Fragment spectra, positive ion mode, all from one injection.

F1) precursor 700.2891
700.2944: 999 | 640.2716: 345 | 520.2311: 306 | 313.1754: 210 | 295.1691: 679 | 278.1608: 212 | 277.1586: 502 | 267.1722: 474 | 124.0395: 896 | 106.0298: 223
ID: Best ion formula, uncertain: C36H46NO13+. Confidence 0.82. Retention 5.4 min.
Peaks:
- 106.0298 C6H4NO+
- 124.0395 C6H6NO2+
- 267.1722 C19H23O+
- 277.1586 C20H21O+
- 295.1691 C20H23O2+
- 520.2311 C30H34NO7+ (loss of C6H12O6)
- 640.2716 C34H42NO11+ (loss of C2H4O2)
- 700.2944 C36H46NO13+ (precursor)

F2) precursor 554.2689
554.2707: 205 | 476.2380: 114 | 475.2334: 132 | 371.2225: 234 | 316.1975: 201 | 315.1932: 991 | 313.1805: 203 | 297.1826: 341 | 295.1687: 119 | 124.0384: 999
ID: Best ion formula, uncertain: C31H40NO8+. Confidence 0.53. Retention 5.4 min.
Peaks:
- 124.0384 C6H6NO2+
- 295.1687 C20H23O2+
- 297.1826 C20H25O2+
- 313.1805 C20H25O3+
- 315.1932 C20H27O3+
- 371.2225 C23H31O4+ (loss of C8H9NO4)
- 475.2334 C26H35O8+ (loss of C5H5N)
- 476.2380 C29H34NO5+ (loss of C2H6O3)
- 554.2707 C31H40NO8+ (precursor)

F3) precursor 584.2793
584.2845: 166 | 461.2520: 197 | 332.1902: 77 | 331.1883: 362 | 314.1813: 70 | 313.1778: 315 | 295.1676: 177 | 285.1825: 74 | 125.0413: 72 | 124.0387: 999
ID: Tentatively CC(=O)OC(CC1=CC(=O)OC1)C1(C)C2CCC=C(C)C2(C)C(OC(=O)c2cccnc2)C(OC(=O)C(C)C)C1(C)O or a related isomer (C32H41NO9, [M+H]+). Class: Prenol lipids. Confidence 0.51. Retention 5.4 min.
Peaks:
- 124.0387 C6H6NO2+
- 285.1825 C19H25O2+
- 295.1676 C20H23O2+
- 313.1778 C20H25O3+
- 331.1883 C20H27O4+
- 461.2520 C26H37O7+ (loss of C6H5NO2)
- 584.2845 C32H42NO9+ (precursor)
Candidates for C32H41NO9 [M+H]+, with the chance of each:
- 22% CC(=O)OC(CC1=CC(=O)OC1)C1(C)C2CCC=C(C)C2(C)C(OC(=O)c2cccnc2)C(OC(=O)C(C)C)C1(C)O
- 78% other

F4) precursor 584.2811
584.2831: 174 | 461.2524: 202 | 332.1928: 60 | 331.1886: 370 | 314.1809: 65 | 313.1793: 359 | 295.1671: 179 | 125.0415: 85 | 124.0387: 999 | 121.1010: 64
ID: Tentatively CC(=O)OC(CC1=CC(=O)OC1)C1(C)C2CCC=C(C)C2(C)C(OC(=O)c2cccnc2)C(OC(=O)C(C)C)C1(C)O or a related isomer (C32H41NO9, [M+H]+). Class: Prenol lipids. Confidence 0.51. Retention 5.4 min.
Peaks:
- 121.1010 C9H13+
- 124.0387 C6H6NO2+
- 295.1671 C20H23O2+
- 313.1793 C20H25O3+
- 331.1886 C20H27O4+
- 461.2524 C26H37O7+ (loss of C6H5NO2)
- 584.2831 C32H42NO9+ (precursor)
Candidates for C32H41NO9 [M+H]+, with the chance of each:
- 22% CC(=O)OC(CC1=CC(=O)OC1)C1(C)C2CCC=C(C)C2(C)C(OC(=O)c2cccnc2)C(OC(=O)C(C)C)C1(C)O
- 78% other

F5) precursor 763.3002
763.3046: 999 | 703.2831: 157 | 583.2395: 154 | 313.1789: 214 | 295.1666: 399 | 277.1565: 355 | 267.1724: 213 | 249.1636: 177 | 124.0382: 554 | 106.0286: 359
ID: Best ion formula, uncertain: C40H47N2O13+. Confidence 0.75. Retention 5.5 min.
Peaks:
- 106.0286 C6H4NO+
- 124.0382 C6H6NO2+
- 249.1636 C19H21+
- 703.2831 C38H43N2O11+ (loss of C2H4O2)
- 763.3046 C40H47N2O13+ (precursor)

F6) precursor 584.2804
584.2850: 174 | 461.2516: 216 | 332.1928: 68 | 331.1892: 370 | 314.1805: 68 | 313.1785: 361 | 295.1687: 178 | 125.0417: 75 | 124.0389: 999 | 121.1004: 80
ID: Tentatively CC(=O)OC(CC1=CC(=O)OC1)C1(C)C2CCC=C(C)C2(C)C(OC(=O)c2cccnc2)C(OC(=O)C(C)C)C1(C)O or a related isomer (C32H41NO9, [M+H]+). Class: Prenol lipids. Confidence 0.51. Retention 5.5 min.
Peaks:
- 121.1004 C9H13+
- 124.0389 C6H6NO2+
- 295.1687 C20H23O2+
- 313.1785 C20H25O3+
- 331.1892 C20H27O4+
- 461.2516 C26H37O7+ (loss of C6H5NO2)
- 584.2850 C32H42NO9+ (precursor)
Candidates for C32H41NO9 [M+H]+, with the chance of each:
- 22% CC(=O)OC(CC1=CC(=O)OC1)C1(C)C2CCC=C(C)C2(C)C(OC(=O)c2cccnc2)C(OC(=O)C(C)C)C1(C)O
- 78% other

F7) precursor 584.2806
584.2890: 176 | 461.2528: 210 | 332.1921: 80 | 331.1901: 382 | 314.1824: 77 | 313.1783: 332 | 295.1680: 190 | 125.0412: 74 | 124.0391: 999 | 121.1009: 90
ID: Tentatively CC(=O)OC(CC1=CC(=O)OC1)C1(C)C2CCC=C(C)C2(C)C(OC(=O)c2cccnc2)C(OC(=O)C(C)C)C1(C)O or a related isomer (C32H41NO9, [M+H]+). Class: Prenol lipids. Confidence 0.51. Retention 5.5 min.
Peaks:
- 121.1009 C9H13+
- 124.0391 C6H6NO2+
- 295.1680 C20H23O2+
- 313.1783 C20H25O3+
- 331.1901 C20H27O4+
- 461.2528 C26H37O7+ (loss of C6H5NO2)
- 584.2890 C32H42NO9+ (precursor)
Candidates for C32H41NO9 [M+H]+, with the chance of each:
- 22% CC(=O)OC(CC1=CC(=O)OC1)C1(C)C2CCC=C(C)C2(C)C(OC(=O)c2cccnc2)C(OC(=O)C(C)C)C1(C)O
- 78% other

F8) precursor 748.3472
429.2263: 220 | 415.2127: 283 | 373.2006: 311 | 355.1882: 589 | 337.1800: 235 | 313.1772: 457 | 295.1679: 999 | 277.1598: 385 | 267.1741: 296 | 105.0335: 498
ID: Likely formula C38H50O14 ([M+NH4]+, ion C38H54NO14+). Confidence 0.89. Retention 5.5 min.
Peaks:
- 105.0335 C7H5O+
- 267.1741 C19H23O+
- 277.1598 C20H21O+
- 295.1679 C20H23O2+
- 313.1772 C20H25O3+
- 337.1800 C22H25O3+
- 355.1882 C22H27O4+
- 373.2006 C22H29O5+
- 429.2263 C25H33O6+

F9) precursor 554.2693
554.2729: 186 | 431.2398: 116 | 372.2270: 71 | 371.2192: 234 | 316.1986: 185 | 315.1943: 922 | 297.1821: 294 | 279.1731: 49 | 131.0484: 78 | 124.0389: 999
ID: Best ion formula, uncertain: C31H40NO8+. Confidence 0.53. Retention 5.5 min.
Peaks:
- 124.0389 C6H6NO2+
- 131.0484 C9H7O+
- 279.1731 C20H23O+
- 297.1821 C20H25O2+
- 315.1943 C20H27O3+
- 371.2192 C23H31O4+ (loss of C8H9NO4)
- 431.2398 C25H35O6+ (loss of C6H5NO2)
- 554.2729 C31H40NO8+ (precursor)

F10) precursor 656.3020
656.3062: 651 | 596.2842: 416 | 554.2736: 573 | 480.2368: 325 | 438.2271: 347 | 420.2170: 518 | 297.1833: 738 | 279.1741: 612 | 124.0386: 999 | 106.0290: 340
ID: Likely formula C35H45NO11 ([M+H]+, ion C35H46NO11+). This scan alone may not settle the call. Confidence 0.77. Retention 5.5 min.
Peaks:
- 106.0290 C6H4NO+
- 124.0386 C6H6NO2+
- 279.1741 C20H23O+
- 297.1833 C20H25O2+
- 438.2271 C26H32NO5+
- 480.2368 C28H34NO6+ (loss of C7H12O5)
- 554.2736 C31H40NO8+ (loss of C4H6O3)
- 596.2842 C33H42NO9+ (loss of C2H4O2)
- 656.3062 C35H46NO11+ (precursor)
Candidates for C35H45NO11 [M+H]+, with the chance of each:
- 33% C=C1CC(OC(C)=O)C(OC(=O)c2cccnc2)C(C)(C)C=CC(C)C(=O)C2(OC(C)=O)CC(C)C(OC(=O)CC)C2C1OC(C)=O
- 67% other

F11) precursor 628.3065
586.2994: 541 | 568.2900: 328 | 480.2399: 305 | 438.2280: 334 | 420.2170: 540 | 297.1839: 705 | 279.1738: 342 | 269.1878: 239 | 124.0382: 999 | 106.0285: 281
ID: Tentatively C=C1CC(OC(C)=O)C(OC(=O)c2cccnc2)C(C)(C)C=CC(C)C(=O)C2(OC(C)=O)CC(C)C(OC(=O)C(C)C)C2C1O or a related isomer (C34H45NO10, [M+H]+). Confidence 0.51. Retention 5.5 min.
Peaks:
- 106.0285 C6H4NO+
- 124.0382 C6H6NO2+
- 269.1878 C19H25O+
- 279.1738 C20H23O+
- 297.1839 C20H25O2+
- 480.2399 C28H34NO6+ (loss of C6H12O4)
- 568.2900 C32H42NO8+ (loss of C2H4O2)
- 586.2994 C32H44NO9+ (loss of C2H2O)

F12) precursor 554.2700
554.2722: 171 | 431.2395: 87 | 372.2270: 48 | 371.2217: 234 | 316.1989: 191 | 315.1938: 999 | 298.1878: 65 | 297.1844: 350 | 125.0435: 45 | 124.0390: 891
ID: Best ion formula, uncertain: C31H40NO8+. Confidence 0.53. Retention 5.5 min.
Peaks:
- 124.0390 C6H6NO2+
- 297.1844 C20H25O2+
- 315.1938 C20H27O3+
- 371.2217 C23H31O4+ (loss of C8H9NO4)
- 431.2395 C25H35O6+ (loss of C6H5NO2)
- 554.2722 C31H40NO8+ (precursor)

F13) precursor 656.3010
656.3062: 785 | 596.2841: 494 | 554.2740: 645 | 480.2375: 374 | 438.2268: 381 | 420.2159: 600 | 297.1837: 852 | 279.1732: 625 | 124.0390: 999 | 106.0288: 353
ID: Likely formula C35H45NO11 ([M+H]+, ion C35H46NO11+). Confidence 0.82. Retention 5.6 min.
Peaks:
- 106.0288 C6H4NO+
- 124.0390 C6H6NO2+
- 279.1732 C20H23O+
- 297.1837 C20H25O2+
- 420.2159 C26H30NO4+
- 438.2268 C26H32NO5+
- 554.2740 C31H40NO8+ (loss of C4H6O3)
- 596.2841 C33H42NO9+ (loss of C2H4O2)
- 656.3062 C35H46NO11+ (precursor)
Candidates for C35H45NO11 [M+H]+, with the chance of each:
- 36% C=C1CC(OC(C)=O)C(OC(=O)c2cccnc2)C(C)(C)C=CC(C)C(=O)C2(OC(C)=O)CC(C)C(OC(=O)CC)C2C1OC(C)=O
- 64% other

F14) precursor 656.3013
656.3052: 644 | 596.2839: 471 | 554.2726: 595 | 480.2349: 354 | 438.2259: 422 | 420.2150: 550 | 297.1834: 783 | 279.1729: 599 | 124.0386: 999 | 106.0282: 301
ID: Likely formula C35H45NO11 ([M+H]+, ion C35H46NO11+). Confidence 0.82. Retention 5.6 min.
Peaks:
- 106.0282 C6H4NO+
- 124.0386 C6H6NO2+
- 279.1729 C20H23O+
- 297.1834 C20H25O2+
- 420.2150 C26H30NO4+
- 438.2259 C26H32NO5+
- 480.2349 C28H34NO6+ (loss of C7H12O5)
- 554.2726 C31H40NO8+ (loss of C4H6O3)
- 596.2839 C33H42NO9+ (loss of C2H4O2)
- 656.3052 C35H46NO11+ (precursor)
Candidates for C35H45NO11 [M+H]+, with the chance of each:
- 36% C=C1CC(OC(C)=O)C(OC(=O)c2cccnc2)C(C)(C)C=CC(C)C(=O)C2(OC(C)=O)CC(C)C(OC(=O)CC)C2C1OC(C)=O
- 64% other

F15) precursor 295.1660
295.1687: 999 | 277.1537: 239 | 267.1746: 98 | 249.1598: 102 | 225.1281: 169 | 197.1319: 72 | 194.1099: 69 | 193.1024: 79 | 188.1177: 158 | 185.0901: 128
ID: Ion formula C20H23O2+; adduct and structure open. This scan alone may not settle the call. Retention 5.6 min.

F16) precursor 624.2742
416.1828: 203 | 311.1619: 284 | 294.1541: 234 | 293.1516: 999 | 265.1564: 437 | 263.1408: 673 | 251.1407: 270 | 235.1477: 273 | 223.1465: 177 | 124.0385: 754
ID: Tentatively C=C(C)C1C=CC(OC(=O)c2cccnc2)C23COC(C)(C(=O)C4(OC(C)=O)CC(C)C(OC(=O)CC)C4C2OC(=O)CC)C13 or a related isomer (C34H41NO10, [M+H]+). Confidence 0.51. Retention 5.6 min.
Peaks:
- 124.0385 C6H6NO2+
- 223.1465 C17H19+
- 235.1477 C18H19+
- 251.1407 C18H19O+
- 263.1408 C19H19O+
- 265.1564 C19H21O+
- 293.1516 C20H21O2+
- 311.1619 C20H23O3+
- 416.1828 C26H26NO4+
Candidates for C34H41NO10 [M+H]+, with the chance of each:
- 8% C=C(C)C1C=CC(OC(=O)c2cccnc2)C23COC(C)(C(=O)C4(OC(C)=O)CC(C)C(OC(=O)CC)C4C2OC(=O)CC)C13
- 6% C=C(C)C1C=CC(OC(=O)c2ccccn2)C23COC(C)(C(=O)C4(OC(C)=O)CC(C)C(OC(=O)CC)C4C2OC(=O)CC)C13
- 86% other

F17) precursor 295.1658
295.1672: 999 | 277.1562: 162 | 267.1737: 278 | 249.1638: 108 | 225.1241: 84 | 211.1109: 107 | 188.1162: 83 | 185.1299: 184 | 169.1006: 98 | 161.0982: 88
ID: Ion formula C20H23O2+; adduct and structure open. This scan alone may not settle the call. Confidence 0.94. Retention 5.6 min.
Peaks:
- 169.1006 C13H13+ (loss of C7H10O2)
- 211.1109 C15H15O+ (loss of C5H8O)
- 249.1638 C19H21+ (loss of CH2O2)
- 267.1737 C19H23O+ (loss of CO)
- 277.1562 C20H21O+ (loss of H2O)
- 295.1672 C20H23O2+ (precursor)

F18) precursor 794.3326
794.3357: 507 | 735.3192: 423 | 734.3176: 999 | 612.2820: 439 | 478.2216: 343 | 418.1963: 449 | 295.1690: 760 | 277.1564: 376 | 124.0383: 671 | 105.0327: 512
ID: Best ion formula, uncertain: C42H52NO14+. Confidence 0.67. Retention 5.7 min.
Peaks:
- 105.0327 C7H5O+
- 124.0383 C6H6NO2+
- 277.1564 C20H21O+
- 295.1690 C20H23O2+
- 612.2820 C33H42NO10+ (loss of C9H10O4)
- 734.3176 C40H48NO12+ (loss of C2H4O2)
- 794.3357 C42H52NO14+ (precursor)

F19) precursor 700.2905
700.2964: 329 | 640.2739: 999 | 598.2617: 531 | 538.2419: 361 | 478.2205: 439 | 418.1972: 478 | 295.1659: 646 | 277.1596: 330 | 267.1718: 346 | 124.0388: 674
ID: Best ion formula, uncertain: C36H46NO13+. Confidence 0.82. Retention 5.7 min.
Peaks:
- 124.0388 C6H6NO2+
- 267.1718 C19H23O+
- 277.1596 C20H21O+
- 295.1659 C20H23O2+
- 478.2205 C28H32NO6+
- 538.2419 C30H36NO8+ (loss of C6H10O5)
- 598.2617 C32H40NO10+ (loss of C4H6O3)
- 640.2739 C34H42NO11+ (loss of C2H4O2)
- 700.2964 C36H46NO13+ (precursor)

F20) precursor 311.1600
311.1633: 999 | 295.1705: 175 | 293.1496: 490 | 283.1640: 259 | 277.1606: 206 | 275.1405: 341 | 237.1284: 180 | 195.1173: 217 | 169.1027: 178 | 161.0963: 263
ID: Best ion formula, uncertain: C20H23O3+. This scan alone may not settle the call. Confidence 0.79. Retention 5.7 min.
Peaks:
- 161.0963 C11H13O+ (loss of C9H10O2)
- 169.1027 C13H13+ (loss of C7H10O3)
- 195.1173 C15H15+ (loss of C5H8O3)
- 237.1284 C17H17O+ (loss of C3H6O2)
- 275.1405 C20H19O+ (loss of 2 H2O)
- 293.1496 C20H21O2+ (loss of H2O)
- 311.1633 C20H23O3+ (precursor)

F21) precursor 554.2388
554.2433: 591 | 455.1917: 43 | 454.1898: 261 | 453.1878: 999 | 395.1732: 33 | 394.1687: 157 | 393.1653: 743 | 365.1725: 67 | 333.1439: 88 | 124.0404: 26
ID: Formula candidates: C30H36NO9+ 0.21. Retention 5.8 min.

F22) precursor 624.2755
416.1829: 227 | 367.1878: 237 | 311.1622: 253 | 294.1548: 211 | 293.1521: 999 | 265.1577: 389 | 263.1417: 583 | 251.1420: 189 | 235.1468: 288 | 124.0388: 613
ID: Tentatively C=C(C)C1C=CC(OC(=O)c2cccnc2)C23COC(C)(C(=O)C4(OC(C)=O)CC(C)C(OC(=O)CC)C4C2OC(=O)CC)C13 or a related isomer (C34H41NO10, [M+H]+). Confidence 0.51. Retention 5.8 min.
Peaks:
- 124.0388 C6H6NO2+
- 235.1468 C18H19+
- 251.1420 C18H19O+
- 263.1417 C19H19O+
- 265.1577 C19H21O+
- 293.1521 C20H21O2+
- 311.1622 C20H23O3+
- 367.1878 C23H27O4+
- 416.1829 C26H26NO4+
Candidates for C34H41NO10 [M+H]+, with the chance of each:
- 8% C=C(C)C1C=CC(OC(=O)c2cccnc2)C23COC(C)(C(=O)C4(OC(C)=O)CC(C)C(OC(=O)CC)C4C2OC(=O)CC)C13
- 6% C=C(C)C1C=CC(OC(=O)c2ccccn2)C23COC(C)(C(=O)C4(OC(C)=O)CC(C)C(OC(=O)CC)C4C2OC(=O)CC)C13
- 86% other

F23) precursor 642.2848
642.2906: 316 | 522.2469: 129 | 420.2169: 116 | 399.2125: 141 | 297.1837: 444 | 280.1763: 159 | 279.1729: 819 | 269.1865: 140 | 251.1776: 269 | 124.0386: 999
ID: Best ion formula, uncertain: C34H44NO11+. This scan alone may not settle the call. Confidence 0.60. Retention 5.8 min.
Peaks:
- 124.0386 C6H6NO2+
- 251.1776 C19H23+
- 269.1865 C19H25O+
- 279.1729 C20H23O+
- 297.1837 C20H25O2+
- 420.2169 C26H30NO4+
- 522.2469 C30H36NO7+ (loss of C4H8O4)
- 642.2906 C34H44NO11+ (precursor)
Candidates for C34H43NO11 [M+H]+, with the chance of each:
- 15% C=C1C(OC(C)=O)CC(OC(=O)c2cccnc2)C(C)(C)C=CC(C)C(=O)C2(OC(C)=O)CC(C)C(OC(C)=O)C2C1OC(C)=O
- 4% C=C1CC(OC(C)=O)C(OC(=O)c2cccnc2)C(C)(C)C=CC(C)C(=O)C2(OC(C)=O)CC(C)C(OC(C)=O)C2C1OC(C)=O
- 81% other

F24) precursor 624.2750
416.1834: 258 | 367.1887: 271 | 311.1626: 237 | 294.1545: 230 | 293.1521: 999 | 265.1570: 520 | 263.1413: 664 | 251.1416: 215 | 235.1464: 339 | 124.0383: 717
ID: Tentatively C=C(C)C1C=CC(OC(=O)c2cccnc2)C23COC(C)(C(=O)C4(OC(C)=O)CC(C)C(OC(=O)CC)C4C2OC(=O)CC)C13 or a related isomer (C34H41NO10, [M+H]+). Confidence 0.51. Retention 5.8 min.
Peaks:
- 124.0383 C6H6NO2+
- 235.1464 C18H19+
- 251.1416 C18H19O+
- 263.1413 C19H19O+
- 265.1570 C19H21O+
- 293.1521 C20H21O2+
- 311.1626 C20H23O3+
- 367.1887 C23H27O4+
- 416.1834 C26H26NO4+
Candidates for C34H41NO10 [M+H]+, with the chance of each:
- 8% C=C(C)C1C=CC(OC(=O)c2cccnc2)C23COC(C)(C(=O)C4(OC(C)=O)CC(C)C(OC(=O)CC)C4C2OC(=O)CC)C13
- 6% C=C(C)C1C=CC(OC(=O)c2ccccn2)C23COC(C)(C(=O)C4(OC(C)=O)CC(C)C(OC(=O)CC)C4C2OC(=O)CC)C13
- 86% other

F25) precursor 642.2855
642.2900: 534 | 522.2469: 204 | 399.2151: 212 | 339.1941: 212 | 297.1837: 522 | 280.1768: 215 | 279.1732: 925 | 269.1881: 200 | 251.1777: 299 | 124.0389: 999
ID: Likely formula C34H43NO11 ([M+H]+, ion C34H44NO11+). This scan alone may not settle the call. Confidence 0.74. Retention 5.9 min.
Peaks:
- 124.0389 C6H6NO2+
- 251.1777 C19H23+
- 269.1881 C19H25O+
- 279.1732 C20H23O+
- 297.1837 C20H25O2+
- 339.1941 C22H27O3+
- 399.2151 C24H31O5+
- 522.2469 C30H36NO7+ (loss of C4H8O4)
- 642.2900 C34H44NO11+ (precursor)
Candidates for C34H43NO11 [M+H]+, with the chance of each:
- 19% C=C1C(OC(C)=O)CC(OC(=O)c2cccnc2)C(C)(C)C=CC(C)C(=O)C2(OC(C)=O)CC(C)C(OC(C)=O)C2C1OC(C)=O
- 5% C=C1CC(OC(C)=O)C(OC(=O)c2cccnc2)C(C)(C)C=CC(C)C(=O)C2(OC(C)=O)CC(C)C(OC(C)=O)C2C1OC(C)=O
- 76% other

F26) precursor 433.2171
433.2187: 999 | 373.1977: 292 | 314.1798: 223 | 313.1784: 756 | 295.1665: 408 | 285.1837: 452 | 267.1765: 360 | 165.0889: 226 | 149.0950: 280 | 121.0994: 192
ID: Likely formula C24H32O7 ([M+H]+, ion C24H33O7+). Confidence 0.86. Retention 5.9 min.
Peaks:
- 121.0994 C9H13+
- 149.0950 C10H13O+
- 165.0889 C10H13O2+
- 285.1837 C19H25O2+ (loss of C5H8O5)
- 295.1665 C20H23O2+ (loss of C4H10O5)
- 313.1784 C20H25O3+ (loss of C4H8O4)
- 373.1977 C22H29O5+ (loss of C2H4O2)
- 433.2187 C24H33O7+ (precursor)

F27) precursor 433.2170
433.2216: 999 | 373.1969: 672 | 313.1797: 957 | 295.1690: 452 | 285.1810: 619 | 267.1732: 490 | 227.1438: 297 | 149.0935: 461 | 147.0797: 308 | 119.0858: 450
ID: Likely formula C24H32O7 ([M+H]+, ion C24H33O7+). Confidence 0.86. Retention 5.9 min.
Peaks:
- 119.0858 C9H11+
- 147.0797 C10H11O+
- 227.1438 C16H19O+
- 267.1732 C19H23O+ (loss of C5H10O6)
- 285.1810 C19H25O2+ (loss of C5H8O5)
- 295.1690 C20H23O2+ (loss of C4H10O5)
- 313.1797 C20H25O3+ (loss of C4H8O4)
- 373.1969 C22H29O5+ (loss of C2H4O2)
- 433.2216 C24H33O7+ (precursor)

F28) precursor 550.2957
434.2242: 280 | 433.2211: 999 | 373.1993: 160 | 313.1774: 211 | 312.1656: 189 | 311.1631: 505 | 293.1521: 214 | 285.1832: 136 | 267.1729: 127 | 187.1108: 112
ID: Likely formula C29H40O9 ([M+NH4]+, ion C29H44NO9+). Class: Prenol lipids. Confidence 0.79. Retention 5.9 min.
Peaks:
- 187.1108 C13H15O+
- 267.1729 C19H23O+
- 285.1832 C19H25O2+
- 293.1521 C20H21O2+
- 311.1631 C20H23O3+
- 313.1774 C20H25O3+
- 373.1993 C22H29O5+ (loss of C7H15NO4)
- 433.2211 C24H33O7+ (loss of C5H11NO2)

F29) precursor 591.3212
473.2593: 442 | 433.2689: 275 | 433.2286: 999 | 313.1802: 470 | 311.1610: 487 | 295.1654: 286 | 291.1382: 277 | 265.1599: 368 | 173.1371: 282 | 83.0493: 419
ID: Best ion formula, uncertain: C31H47N2O9+. Another ion of the same compound would help confirm this. Confidence 0.71. Retention 5.9 min.
Peaks:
- 83.0493 C5H7O+
- 265.1599 C19H21O+
- 291.1382 C20H19O2+
- 313.1802 C20H25O3+
- 473.2593 C26H37N2O6+ (loss of C5H10O3)

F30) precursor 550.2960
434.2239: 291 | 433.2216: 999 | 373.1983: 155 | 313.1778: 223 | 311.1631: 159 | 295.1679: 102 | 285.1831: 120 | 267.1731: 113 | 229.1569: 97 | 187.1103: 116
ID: Tentatively CC=C(C)C(=O)OC1C(C)=CC23OC2(CC(C)C3OC(C)=O)C(=O)C(C)C(OC(C)=O)C2C(C1O)C2(C)C or a related isomer (C29H40O9, [M+NH4]+). Class: Prenol lipids. Confidence 0.51. Retention 5.9 min.
Peaks:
- 187.1103 C13H15O+
- 229.1569 C16H21O+
- 267.1731 C19H23O+
- 285.1831 C19H25O2+
- 295.1679 C20H23O2+
- 311.1631 C20H23O3+
- 313.1778 C20H25O3+
- 373.1983 C22H29O5+ (loss of C7H15NO4)
- 433.2216 C24H33O7+ (loss of C5H11NO2)

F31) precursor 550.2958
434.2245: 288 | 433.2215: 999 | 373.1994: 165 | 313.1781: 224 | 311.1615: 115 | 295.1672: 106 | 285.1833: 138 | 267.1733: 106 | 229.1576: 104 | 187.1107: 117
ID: Tentatively CC=C(C)C(=O)OC1C(C)=CC23OC2(CC(C)C3OC(C)=O)C(=O)C(C)C(OC(C)=O)C2C(C1O)C2(C)C or a related isomer (C29H40O9, [M+NH4]+). Class: Prenol lipids. Confidence 0.51. Retention 6.0 min.
Peaks:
- 187.1107 C13H15O+
- 229.1576 C16H21O+
- 267.1733 C19H23O+
- 285.1833 C19H25O2+
- 295.1672 C20H23O2+
- 311.1615 C20H23O3+
- 313.1781 C20H25O3+
- 373.1994 C22H29O5+ (loss of C7H15NO4)
- 433.2215 C24H33O7+ (loss of C5H11NO2)

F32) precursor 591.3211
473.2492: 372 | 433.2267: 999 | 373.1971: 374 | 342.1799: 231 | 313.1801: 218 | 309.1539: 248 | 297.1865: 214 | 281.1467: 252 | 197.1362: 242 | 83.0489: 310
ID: Best ion formula, uncertain: C31H47N2O9+. Another ion of the same compound would help confirm this. Confidence 0.80. Retention 6.0 min.
Peaks:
- 83.0489 C5H7O+
- 297.1865 C20H25O2+
- 309.1539 C13H25O8+
- 313.1801 C20H25O3+

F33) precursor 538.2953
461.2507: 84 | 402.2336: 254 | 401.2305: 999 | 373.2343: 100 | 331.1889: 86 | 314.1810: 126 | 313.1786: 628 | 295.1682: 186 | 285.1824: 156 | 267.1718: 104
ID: Best ion formula, uncertain: C28H44NO9+. This scan alone may not settle the call. Confidence 0.59. Retention 6.0 min.
Peaks:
- 267.1718 C19H23O+
- 285.1824 C19H25O2+
- 295.1682 C20H23O2+
- 313.1786 C20H25O3+
- 331.1889 C20H27O4+
- 373.2343 C23H33O4+ (loss of C5H11NO5)
- 401.2305 C24H33O5+ (loss of C4H11NO4)
- 461.2507 C26H37O7+ (loss of C2H7NO2)

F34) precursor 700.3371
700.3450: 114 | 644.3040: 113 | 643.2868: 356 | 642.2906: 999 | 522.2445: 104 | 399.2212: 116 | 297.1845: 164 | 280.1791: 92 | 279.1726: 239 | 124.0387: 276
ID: Formula candidates: C30H54NO17+ 0.33. Retention 6.0 min.

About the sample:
Acquired on: Maxis II q-TOF
Preparation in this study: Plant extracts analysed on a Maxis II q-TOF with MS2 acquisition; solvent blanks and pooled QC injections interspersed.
Run type: pooled QC
Title: Various plant parts
Keywords: Euphorbia, LC-MS
